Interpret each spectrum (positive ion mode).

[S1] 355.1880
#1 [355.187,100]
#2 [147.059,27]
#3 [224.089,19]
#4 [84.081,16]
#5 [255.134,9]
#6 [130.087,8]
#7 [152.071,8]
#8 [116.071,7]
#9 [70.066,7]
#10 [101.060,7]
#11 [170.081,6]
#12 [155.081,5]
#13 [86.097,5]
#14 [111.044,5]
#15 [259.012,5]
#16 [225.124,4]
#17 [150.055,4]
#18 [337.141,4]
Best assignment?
Fragments with one fitting formula: 116.071 C5H10NO2+, 86.097 C5H12N+, 84.081 C5H10N+, 70.066 C4H8N+. Commonly read as 86.097 (leucine or isoleucine immonium), 84.081 (lysine or pipecolate immonium), 70.066 (proline immonium), though other structures fit. No formula scored well. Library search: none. It comes off at 1.1 min.

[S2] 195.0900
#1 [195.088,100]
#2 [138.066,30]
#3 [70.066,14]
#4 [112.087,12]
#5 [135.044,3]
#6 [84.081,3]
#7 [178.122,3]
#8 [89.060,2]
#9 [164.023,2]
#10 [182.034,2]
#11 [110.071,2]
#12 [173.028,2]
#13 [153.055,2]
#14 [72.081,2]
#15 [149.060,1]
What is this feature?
Fragments with one fitting formula: 89.060 C4H9O2+, 84.081 C5H10N+, 72.081 C4H10N+, 70.066 C4H8N+. Commonly read as 70.066 (proline immonium), though other structures fit. No formula scored well. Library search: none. It comes off at 1.1 min.

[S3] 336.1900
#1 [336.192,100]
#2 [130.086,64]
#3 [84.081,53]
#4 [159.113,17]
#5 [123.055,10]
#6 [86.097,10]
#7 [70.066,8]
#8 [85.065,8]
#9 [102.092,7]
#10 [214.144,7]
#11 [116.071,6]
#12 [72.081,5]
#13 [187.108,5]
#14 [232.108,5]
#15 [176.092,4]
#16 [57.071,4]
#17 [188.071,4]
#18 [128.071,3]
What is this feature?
C17H26N3O4+; most likely C17H25N3O4 as [M+H]+. No structure assigned. It comes off at 1.2 min.
Peak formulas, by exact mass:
  57.071 = C4H9+
  70.066 = C4H8N+
  72.081 = C4H10N+
  84.081 = C5H10N+
  85.065 = C5H9O+
  86.097 = C5H12N+
  102.092 = C5H12NO+
  116.071 = C5H10NO2+
  123.055 = C6H7N2O+
  128.071 = C6H10NO2+
  130.086 = C6H12NO2+
  159.113 = C7H15N2O2+ (loss of C10H11NO2)
  176.092 = C7H14NO4+ (loss of C10H12N2)
  187.108 = C8H15N2O3+ (loss of C9H11NO)
  188.071 = C11H10NO2+ (loss of C6H16N2O2)
  214.144 = C11H20NO3+ (loss of C6H6N2O)
  232.108 = C12H14N3O2+ (loss of C5H12O2)
  336.192 = C17H26N3O4+ precursor

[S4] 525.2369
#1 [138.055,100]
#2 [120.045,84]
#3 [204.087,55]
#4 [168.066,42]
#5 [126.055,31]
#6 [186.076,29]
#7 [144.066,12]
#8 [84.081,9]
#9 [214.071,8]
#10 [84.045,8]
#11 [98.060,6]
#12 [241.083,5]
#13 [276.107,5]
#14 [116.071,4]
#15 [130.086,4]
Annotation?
Fragments with one fitting formula: 144.066 C6H10NO3+, 84.081 C5H10N+, 84.045 C4H6NO+. No formula scored well. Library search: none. It comes off at 0.7 min.

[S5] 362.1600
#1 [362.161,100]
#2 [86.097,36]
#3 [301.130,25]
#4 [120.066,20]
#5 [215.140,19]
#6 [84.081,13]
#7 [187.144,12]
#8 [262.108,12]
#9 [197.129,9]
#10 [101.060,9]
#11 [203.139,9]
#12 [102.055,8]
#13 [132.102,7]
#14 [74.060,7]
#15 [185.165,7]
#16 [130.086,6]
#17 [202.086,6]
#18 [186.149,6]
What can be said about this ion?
Fragments with one fitting formula: 120.066 C4H10NO3+, 102.055 C4H8NO2+, 86.097 C5H12N+, 84.081 C5H10N+, 74.060 C3H8NO+. Commonly read as 86.097 (leucine or isoleucine immonium), 84.081 (lysine or pipecolate immonium), though other structures fit. No formula scored well. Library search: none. It comes off at 0.7 min.

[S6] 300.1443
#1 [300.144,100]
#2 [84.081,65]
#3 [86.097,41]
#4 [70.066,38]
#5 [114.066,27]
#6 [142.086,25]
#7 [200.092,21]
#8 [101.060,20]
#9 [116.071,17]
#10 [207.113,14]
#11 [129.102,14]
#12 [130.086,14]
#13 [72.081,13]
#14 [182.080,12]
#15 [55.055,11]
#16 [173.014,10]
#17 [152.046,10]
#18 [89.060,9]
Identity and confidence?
Fragments with one fitting formula: 116.071 C5H10NO2+, 89.060 C4H9O2+, 86.097 C5H12N+, 84.081 C5H10N+, 72.081 C4H10N+, 70.066 C4H8N+, 55.055 C4H7+. Commonly read as 86.097 (leucine or isoleucine immonium), 84.081 (lysine or pipecolate immonium), 70.066 (proline immonium), though other structures fit. No formula scored well. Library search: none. It comes off at 1.5 min.

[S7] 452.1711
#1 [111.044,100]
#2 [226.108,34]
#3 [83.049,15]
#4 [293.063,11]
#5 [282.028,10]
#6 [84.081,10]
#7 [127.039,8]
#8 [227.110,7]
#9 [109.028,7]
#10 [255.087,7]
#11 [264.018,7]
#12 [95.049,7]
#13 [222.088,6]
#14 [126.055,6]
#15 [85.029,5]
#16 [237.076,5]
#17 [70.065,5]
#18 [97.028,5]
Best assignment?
Fragments with one fitting formula: 85.029 C4H5O2+, 84.081 C5H10N+, 70.065 C4H8N+. No formula scored well. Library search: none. It comes off at 1.1 min.

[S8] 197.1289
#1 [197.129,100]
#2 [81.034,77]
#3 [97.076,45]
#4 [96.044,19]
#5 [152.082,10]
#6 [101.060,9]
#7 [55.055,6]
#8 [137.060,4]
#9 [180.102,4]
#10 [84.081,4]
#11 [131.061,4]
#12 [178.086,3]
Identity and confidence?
Ion formula probably C10H17N2O2+. It comes off at 0.6 min.
Peak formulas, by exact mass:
  55.055 = C4H7+ (loss of C6H10N2O2)
  81.034 = C5H5O+ (loss of C5H12N2O)
  84.081 = C5H10N+ (loss of C5H7NO2)
  96.044 = C5H6NO+ (loss of C5H11NO)
  97.076 = C5H9N2+ (loss of C5H8O2)
  101.060 = C5H9O2+ (loss of C5H8N2)
  131.061 = C8H7N2+ (loss of C2H10O2)
  137.060 = C8H9O2+ (loss of C2H8N2)
  180.102 = C10H14NO2+ (loss of NH3)
  197.129 = C10H17N2O2+ precursor

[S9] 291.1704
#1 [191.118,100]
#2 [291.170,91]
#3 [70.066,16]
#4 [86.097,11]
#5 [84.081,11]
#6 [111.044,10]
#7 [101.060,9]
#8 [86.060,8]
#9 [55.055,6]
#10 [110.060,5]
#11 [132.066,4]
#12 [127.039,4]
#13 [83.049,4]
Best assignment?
Ion formula probably C16H23N2O3+. It comes off at 0.8 min.
Peak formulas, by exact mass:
  55.055 = C4H7+
  70.066 = C4H8N+
  83.049 = C5H7O+
  84.081 = C5H10N+
  86.060 = C4H8NO+
  86.097 = C5H12N+
  101.060 = C5H9O2+ (loss of C11H14N2O)
  110.060 = C6H8NO+ (loss of C10H15NO2)
  111.044 = C6H7O2+ (loss of C10H16N2O)
  127.039 = C6H7O3+ (loss of C10H16N2)
  132.066 = C5H10NO3+ (loss of C11H13N)
  191.118 = C11H15N2O+ (loss of C5H8O2)
  291.170 = C16H23N2O3+ precursor

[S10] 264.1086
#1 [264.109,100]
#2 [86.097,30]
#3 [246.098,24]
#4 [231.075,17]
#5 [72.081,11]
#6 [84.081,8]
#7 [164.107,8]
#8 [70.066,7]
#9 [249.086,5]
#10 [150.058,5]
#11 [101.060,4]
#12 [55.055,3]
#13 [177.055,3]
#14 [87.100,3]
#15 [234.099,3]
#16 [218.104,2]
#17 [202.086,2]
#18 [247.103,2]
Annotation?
Mass differences fit H2O to 246.098. Fragments with one fitting formula: 86.097 C5H12N+, 84.081 C5H10N+, 72.081 C4H10N+, 70.066 C4H8N+, 55.055 C4H7+. Commonly read as 86.097 (leucine or isoleucine immonium), 84.081 (lysine or pipecolate immonium), 70.066 (proline immonium), though other structures fit. Formula candidates: C11H22NO2S2+ (82% of fragment height). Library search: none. It comes off at 1.5 min.

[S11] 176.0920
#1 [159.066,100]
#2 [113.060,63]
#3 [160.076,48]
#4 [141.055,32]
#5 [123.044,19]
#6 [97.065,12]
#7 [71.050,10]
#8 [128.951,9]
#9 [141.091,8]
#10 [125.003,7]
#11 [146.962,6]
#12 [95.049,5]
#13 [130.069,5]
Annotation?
C7H14NO4+; most likely C7H10O4 as [M+NH4]+. No structure assigned. It comes off at 0.8 min.
Peak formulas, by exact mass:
  71.050 = C4H7O+ (loss of C3H7NO3)
  95.049 = C6H7O+ (loss of CH7NO3)
  97.065 = C6H9O+ (loss of CH5NO3)
  113.060 = C6H9O2+ (loss of CH5NO2)
  123.044 = C7H7O2+ (loss of 2 H2O + NH3)
  141.055 = C7H9O3+ (loss of H2O + NH3)
  159.066 = C7H11O4+ (loss of NH3)

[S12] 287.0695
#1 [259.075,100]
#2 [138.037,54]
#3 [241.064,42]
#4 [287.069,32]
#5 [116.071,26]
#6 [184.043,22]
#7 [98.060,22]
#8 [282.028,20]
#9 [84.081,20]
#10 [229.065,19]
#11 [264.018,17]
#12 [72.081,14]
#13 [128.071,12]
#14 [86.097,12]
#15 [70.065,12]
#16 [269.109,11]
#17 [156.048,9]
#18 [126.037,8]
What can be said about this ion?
C11H15N2O5S+; most likely C11H14N2O5S as [M+H]+. No structure assigned. It comes off at 0.8 min.
Peak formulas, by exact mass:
  70.065 = C4H8N+
  72.081 = C4H10N+
  84.081 = C5H10N+
  86.097 = C5H12N+
  98.060 = C5H8NO+ (loss of C6H7NO4S)
  116.071 = C5H10NO2+ (loss of C6H5NO3S)
  126.037 = C6H8NS+ (loss of C5H7NO5)
  128.071 = C6H10NO2+ (loss of C5H5NO3S)
  138.037 = C7H8NS+ (loss of C4H7NO5)
  156.048 = C7H10NOS+ (loss of C4H5NO4)
  184.043 = C8H10NO2S+ (loss of C3H5NO3)
  229.065 = C9H13N2O3S+ (loss of C2H2O2)
  241.064 = C10H13N2O3S+ (loss of CH2O2)
  259.075 = C10H15N2O4S+ (loss of CO)
  287.069 = C11H15N2O5S+ precursor

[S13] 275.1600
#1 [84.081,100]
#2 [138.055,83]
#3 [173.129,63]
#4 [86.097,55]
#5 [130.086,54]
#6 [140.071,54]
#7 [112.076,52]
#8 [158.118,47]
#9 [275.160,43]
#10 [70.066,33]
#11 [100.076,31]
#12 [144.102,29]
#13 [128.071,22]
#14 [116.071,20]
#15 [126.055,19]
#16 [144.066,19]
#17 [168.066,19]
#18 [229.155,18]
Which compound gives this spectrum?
C12H23N2O5+; most likely C12H22N2O5 as [M+H]+. No structure assigned. It comes off at 0.5 min.
Peak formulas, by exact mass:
  70.066 = C4H8N+
  84.081 = C5H10N+ (loss of C7H13NO5)
  86.097 = C5H12N+ (loss of C7H11NO5)
  100.076 = C5H10NO+ (loss of C7H13NO4)
  112.076 = C6H10NO+ (loss of C6H13NO4)
  116.071 = C5H10NO2+ (loss of C7H13NO3)
  126.055 = C6H8NO2+ (loss of C6H15NO3)
  128.071 = C6H10NO2+ (loss of C6H13NO3)
  130.086 = C6H12NO2+ (loss of C6H11NO3)
  138.055 = C7H8NO2+ (loss of C5H15NO3)
  140.071 = C7H10NO2+ (loss of C5H13NO3)
  144.066 = C6H10NO3+ (loss of C6H13NO2)
  144.102 = C7H14NO2+ (loss of C5H9NO3)
  158.118 = C8H16NO2+ (loss of C4H7NO3)
  173.129 = C8H17N2O2+ (loss of C4H6O3)
  229.155 = C11H21N2O3+ (loss of CH2O2)
  275.160 = C12H23N2O5+ precursor

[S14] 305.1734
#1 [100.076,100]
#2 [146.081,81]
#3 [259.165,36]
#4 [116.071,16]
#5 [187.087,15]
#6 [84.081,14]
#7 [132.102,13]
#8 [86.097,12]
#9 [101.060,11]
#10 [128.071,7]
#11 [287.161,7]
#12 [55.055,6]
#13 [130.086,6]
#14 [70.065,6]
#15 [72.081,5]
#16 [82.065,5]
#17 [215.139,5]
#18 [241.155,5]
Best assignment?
Fragments with one fitting formula: 116.071 C5H10NO2+, 86.097 C5H12N+, 84.081 C5H10N+, 82.065 C5H8N+, 72.081 C4H10N+, 70.065 C4H8N+, 55.055 C4H7+. No formula scored well. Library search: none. It comes off at 1.4 min.

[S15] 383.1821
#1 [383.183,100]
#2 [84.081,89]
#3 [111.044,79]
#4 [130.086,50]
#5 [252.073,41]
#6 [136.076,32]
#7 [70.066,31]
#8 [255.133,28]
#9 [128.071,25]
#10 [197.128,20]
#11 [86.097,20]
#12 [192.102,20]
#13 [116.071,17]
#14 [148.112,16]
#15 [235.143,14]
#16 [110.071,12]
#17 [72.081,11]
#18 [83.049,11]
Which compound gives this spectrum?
Fragments with one fitting formula: 148.112 C10H14N+, 116.071 C5H10NO2+, 86.097 C5H12N+, 84.081 C5H10N+, 72.081 C4H10N+, 70.066 C4H8N+. Commonly read as 86.097 (leucine or isoleucine immonium), 84.081 (lysine or pipecolate immonium), 70.066 (proline immonium), though other structures fit. Formula candidates: C18H27N2O7+ (93% of fragment height). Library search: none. It comes off at 1.0 min.

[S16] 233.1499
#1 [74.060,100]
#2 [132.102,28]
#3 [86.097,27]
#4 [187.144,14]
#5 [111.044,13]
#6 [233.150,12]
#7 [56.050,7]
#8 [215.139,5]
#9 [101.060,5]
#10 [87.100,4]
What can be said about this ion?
C10H21N2O4+; most likely C10H20N2O4 as [M+H]+. No structure assigned. It comes off at 0.8 min.
Candidates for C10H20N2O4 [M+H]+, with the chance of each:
  Threonylleucine, CC(C)CC(NC(=O)C(N)C(C)O)C(=O)O (30%)
  Thr-Ile, CCC(C)C(NC(=O)C(N)C(C)O)C(=O)O (10%)
  not listed (60%)
Peak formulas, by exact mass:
  56.050 = C3H6N+ (loss of C7H15NO4)
  74.060 = C3H8NO+ (loss of C7H13NO3)
  86.097 = C5H12N+ (loss of C5H9NO4)
  101.060 = C5H9O2+ (loss of C5H12N2O2)
  111.044 = C6H7O2+ (loss of C4H14N2O2)
  132.102 = C6H14NO2+ (loss of C4H7NO2)
  187.144 = C9H19N2O2+ (loss of CH2O2)
  215.139 = C10H19N2O3+ (loss of H2O)
  233.150 = C10H21N2O4+ precursor

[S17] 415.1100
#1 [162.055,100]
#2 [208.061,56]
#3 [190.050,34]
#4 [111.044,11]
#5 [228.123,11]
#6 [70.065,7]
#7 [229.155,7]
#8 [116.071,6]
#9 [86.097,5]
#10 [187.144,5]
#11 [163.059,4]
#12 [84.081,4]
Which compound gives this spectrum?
Ion formula probably C20H19N2O8+. It comes off at 0.9 min.
Peak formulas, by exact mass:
  70.065 = C4H8N+
  84.081 = C5H10N+
  111.044 = C6H7O2+
  116.071 = C5H10NO2+
  162.055 = C9H8NO2+
  190.050 = C10H8NO3+
  208.061 = C10H10NO4+

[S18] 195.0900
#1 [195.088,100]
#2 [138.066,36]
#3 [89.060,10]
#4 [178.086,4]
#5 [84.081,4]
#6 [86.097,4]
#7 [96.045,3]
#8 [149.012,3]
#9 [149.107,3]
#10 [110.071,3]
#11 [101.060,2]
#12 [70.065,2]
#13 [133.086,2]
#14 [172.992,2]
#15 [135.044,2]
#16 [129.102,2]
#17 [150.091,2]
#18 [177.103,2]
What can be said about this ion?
Fragments with one fitting formula: 89.060 C4H9O2+, 86.097 C5H12N+, 84.081 C5H10N+, 70.065 C4H8N+. Commonly read as 89.060 (polyethylene glycol unit), though other structures fit. No formula scored well. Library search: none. It comes off at 0.6 min.

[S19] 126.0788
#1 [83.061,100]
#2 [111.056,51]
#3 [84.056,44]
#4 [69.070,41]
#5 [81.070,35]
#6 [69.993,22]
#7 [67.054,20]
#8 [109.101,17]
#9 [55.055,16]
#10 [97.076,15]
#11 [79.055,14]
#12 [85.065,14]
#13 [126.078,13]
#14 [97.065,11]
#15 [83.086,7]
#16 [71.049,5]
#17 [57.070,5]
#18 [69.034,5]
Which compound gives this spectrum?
Fragments with one fitting formula: 111.056 C5H7N2O+, 97.076 C5H9N2+, 97.065 C6H9O+, 83.061 C4H7N2+, 81.070 C6H9+, 79.055 C6H7+, 69.070 C5H9+, 67.054 C5H7+, 55.055 C4H7+. No formula scored well. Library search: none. It comes off at 0.3 min.

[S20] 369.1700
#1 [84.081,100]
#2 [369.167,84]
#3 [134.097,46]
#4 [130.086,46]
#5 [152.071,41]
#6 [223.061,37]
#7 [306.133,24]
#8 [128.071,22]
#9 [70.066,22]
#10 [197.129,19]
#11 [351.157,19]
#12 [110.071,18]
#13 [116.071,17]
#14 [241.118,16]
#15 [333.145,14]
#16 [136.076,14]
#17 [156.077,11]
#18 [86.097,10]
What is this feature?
Fragments with one fitting formula: 134.097 C9H12N+, 116.071 C5H10NO2+, 86.097 C5H12N+, 84.081 C5H10N+, 70.066 C4H8N+. Commonly read as 84.081 (lysine or pipecolate immonium), 70.066 (proline immonium), though other structures fit. No formula scored well. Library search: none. It comes off at 0.7 min.

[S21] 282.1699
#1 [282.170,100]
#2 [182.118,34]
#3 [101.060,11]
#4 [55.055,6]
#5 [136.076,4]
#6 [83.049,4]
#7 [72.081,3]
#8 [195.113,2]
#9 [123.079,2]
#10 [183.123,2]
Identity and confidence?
Ion formula probably C15H24NO4+. This spectrum alone may not be enough to confirm it. It comes off at 0.8 min.
Peak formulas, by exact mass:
  55.055 = C4H7+
  83.049 = C5H7O+ (loss of C10H17NO3)
  101.060 = C5H9O2+ (loss of C10H15NO2)
  182.118 = C10H16NO2+ (loss of C5H8O2)
  282.170 = C15H24NO4+ precursor

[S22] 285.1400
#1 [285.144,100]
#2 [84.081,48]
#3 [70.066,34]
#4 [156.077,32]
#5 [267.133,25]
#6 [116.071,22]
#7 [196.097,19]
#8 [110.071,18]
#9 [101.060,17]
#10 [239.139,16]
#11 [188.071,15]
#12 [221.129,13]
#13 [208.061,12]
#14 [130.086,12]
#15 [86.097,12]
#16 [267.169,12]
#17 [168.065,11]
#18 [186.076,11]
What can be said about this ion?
Fragments with one fitting formula: 116.071 C5H10NO2+, 86.097 C5H12N+, 84.081 C5H10N+, 70.066 C4H8N+. Commonly read as 86.097 (leucine or isoleucine immonium), 84.081 (lysine or pipecolate immonium), 70.066 (proline immonium), though other structures fit. No formula scored well. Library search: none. It comes off at 0.6 min.

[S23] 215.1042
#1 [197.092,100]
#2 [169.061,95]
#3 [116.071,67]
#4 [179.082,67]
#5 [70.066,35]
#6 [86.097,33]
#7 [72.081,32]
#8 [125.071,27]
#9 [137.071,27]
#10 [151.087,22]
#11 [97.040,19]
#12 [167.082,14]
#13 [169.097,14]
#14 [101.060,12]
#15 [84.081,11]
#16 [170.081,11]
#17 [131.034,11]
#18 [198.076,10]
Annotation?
C9H15N2O4+; most likely C9H14N2O4 as [M+H]+. No structure assigned. It comes off at 0.8 min.
Candidates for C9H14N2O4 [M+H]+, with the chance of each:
  O=C(O)CCCC1OCC2NC(=O)NC21 (in silico) (9%)
  O=C1NC(O)C=CN1C1CCC(CO)O1 (4%)
  O=C(O)CCC1(C2CC2)NC(O)NC1=O (3%)
  not listed (84%)
Peak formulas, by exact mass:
  70.066 = C4H8N+ (loss of C5H7NO4)
  72.081 = C4H10N+ (loss of C5H5NO4)
  84.081 = C5H10N+ (loss of C4H5NO4)
  86.097 = C5H12N+ (loss of C4H3NO4)
  97.040 = C4H5N2O+ (loss of C5H10O3)
  101.060 = C5H9O2+ (loss of C4H6N2O2)
  116.071 = C5H10NO2+ (loss of C4H5NO2)
  125.071 = C6H9N2O+ (loss of C3H6O3)
  131.034 = C5H7O4+ (loss of C4H8N2)
  137.071 = C7H9N2O+ (loss of C2H6O3)
  151.087 = C8H11N2O+ (loss of CH2O2 + H2O)
  167.082 = C8H11N2O2+ (loss of CH4O2)
  169.061 = C7H9N2O3+ (loss of C2H6O)
  169.097 = C8H13N2O2+ (loss of CH2O2)
  170.081 = C8H12NO3+ (loss of CH3NO)
  179.082 = C9H11N2O2+ (loss of 2 H2O)
  197.092 = C9H13N2O3+ (loss of H2O)
  198.076 = C9H12NO4+ (loss of NH3)

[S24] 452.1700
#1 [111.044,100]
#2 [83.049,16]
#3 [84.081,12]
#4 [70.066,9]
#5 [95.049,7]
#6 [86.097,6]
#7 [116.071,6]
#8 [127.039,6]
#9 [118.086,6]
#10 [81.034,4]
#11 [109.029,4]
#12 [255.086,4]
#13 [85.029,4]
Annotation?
Formula candidates: C25H26NO7+ (94% of fragment height). The first would be C25H25NO7 as [M+H]+. If C25H26NO7+: assigned ions: 255.086 C12H15O6+, 127.039 C6H7O3+, 118.086 C5H12NO2+, 116.071 C5H10NO2+, 111.044 C6H7O2+, 109.029 C6H5O2+, 95.049 C6H7O+, 86.097 C5H12N+, 85.029 C4H5O2+, 84.081 C5H10N+, 83.049 C5H7O+, 81.034 C5H5O+, 70.066 C4H8N+. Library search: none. It comes off at 1.6 min.

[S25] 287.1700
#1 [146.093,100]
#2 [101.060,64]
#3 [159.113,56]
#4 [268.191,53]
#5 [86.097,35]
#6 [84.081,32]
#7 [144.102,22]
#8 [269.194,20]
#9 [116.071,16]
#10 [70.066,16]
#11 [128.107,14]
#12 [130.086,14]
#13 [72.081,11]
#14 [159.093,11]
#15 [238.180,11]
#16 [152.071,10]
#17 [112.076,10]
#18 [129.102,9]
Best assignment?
Fragments with one fitting formula: 116.071 C5H10NO2+, 86.097 C5H12N+, 84.081 C5H10N+, 72.081 C4H10N+, 70.066 C4H8N+. Commonly read as 86.097 (leucine or isoleucine immonium), 84.081 (lysine or pipecolate immonium), 70.066 (proline immonium), though other structures fit. No formula scored well. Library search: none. It comes off at 1.5 min.

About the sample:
Mass spectrometer: Q Exactive
Sample: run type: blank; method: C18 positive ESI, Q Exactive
Study: Amerindians UrbanizationGradient
Accession: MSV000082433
